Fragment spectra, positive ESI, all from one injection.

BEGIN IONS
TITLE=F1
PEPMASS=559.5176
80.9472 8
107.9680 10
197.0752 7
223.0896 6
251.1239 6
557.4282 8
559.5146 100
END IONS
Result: Composition C34H68N2NaO2+; not identified further. This ion alone may not settle the call. RT 11.8 min.

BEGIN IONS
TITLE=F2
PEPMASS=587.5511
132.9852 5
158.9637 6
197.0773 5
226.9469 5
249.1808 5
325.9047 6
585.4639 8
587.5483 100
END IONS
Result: Likely inorganic or metal-containing ion. A better scan would help confirm this. Estimated probability 0.78. RT 12.9 min.

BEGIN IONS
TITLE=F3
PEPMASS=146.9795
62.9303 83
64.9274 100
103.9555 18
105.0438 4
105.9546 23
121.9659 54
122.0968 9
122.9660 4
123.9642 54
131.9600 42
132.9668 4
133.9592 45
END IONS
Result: Likely inorganic or metal-containing ion. Estimated probability 0.80. RT 13.1 min.

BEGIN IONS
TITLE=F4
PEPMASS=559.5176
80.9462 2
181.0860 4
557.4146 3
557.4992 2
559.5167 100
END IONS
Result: Composition C34H68N2NaO2+; not identified further. This ion alone may not settle the call. RT 12.4 min.

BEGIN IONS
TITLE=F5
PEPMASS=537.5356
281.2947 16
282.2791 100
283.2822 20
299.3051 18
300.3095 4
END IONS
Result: Tentatively N-[2-(hexadecanoylamino)ethyl]hexadecanamide, CCCCCCCCCCCCCCCC(=O)NCCNC(=O)CCCCCCCCCCCCCCC or a related isomer (C34H68N2O2, [M+H]+). Likely class: Fatty Acyls. Estimated probability 0.55. RT 12.0 min.
Fragment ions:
281.2947 C18H37N2+
282.2791 C18H36NO+
299.3051 C18H39N2O+
Structure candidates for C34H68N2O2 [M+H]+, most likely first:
N-[2-(hexadecanoylamino)ethyl]hexadecanamide, CCCCCCCCCCCCCCCC(=O)NCCNC(=O)CCCCCCCCCCCCCCC: 0.55
none of these: 0.45

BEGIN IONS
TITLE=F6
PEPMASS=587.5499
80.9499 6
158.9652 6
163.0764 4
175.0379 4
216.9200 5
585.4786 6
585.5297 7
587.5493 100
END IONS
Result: Likely inorganic or metal-containing ion. A better scan would help confirm this. Estimated probability 0.78. RT 12.8 min.

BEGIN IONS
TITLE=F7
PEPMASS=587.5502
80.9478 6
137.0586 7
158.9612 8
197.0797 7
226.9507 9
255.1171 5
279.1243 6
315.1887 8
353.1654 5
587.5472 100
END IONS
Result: Likely inorganic or metal-containing ion. A better scan would help confirm this. Estimated probability 0.78. RT 12.7 min.

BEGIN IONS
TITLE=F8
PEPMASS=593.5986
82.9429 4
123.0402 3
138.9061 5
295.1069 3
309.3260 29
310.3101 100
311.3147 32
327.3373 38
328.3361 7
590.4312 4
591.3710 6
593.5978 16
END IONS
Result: Likely CCCCCCCCCCCCCCCCCC(=O)NCCNC(=O)CCCCCCCCCCCCCCCCC or a close isomer (C38H76N2O2, [M+H]+). Likely class: Fatty Acyls. Estimated probability 0.75. RT 11.7 min.
Fragment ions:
309.3260 C20H41N2+
310.3101 C20H40NO+
327.3373 C20H43N2O+
593.5978 precursor
Structure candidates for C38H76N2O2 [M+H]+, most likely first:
CCCCCCCCCCCCCCCCCC(=O)NCCNC(=O)CCCCCCCCCCCCCCCCC: 0.75
none of these: 0.25

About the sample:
Sample origin: Homo sapiens
MS platform: maXis
Preparation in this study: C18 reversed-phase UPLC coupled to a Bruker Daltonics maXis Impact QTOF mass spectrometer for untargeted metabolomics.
Method: C18 RP-UPLC, Bruker maXis Impact
Data set: ONR Fecal match - ONR Plasma match
Accession: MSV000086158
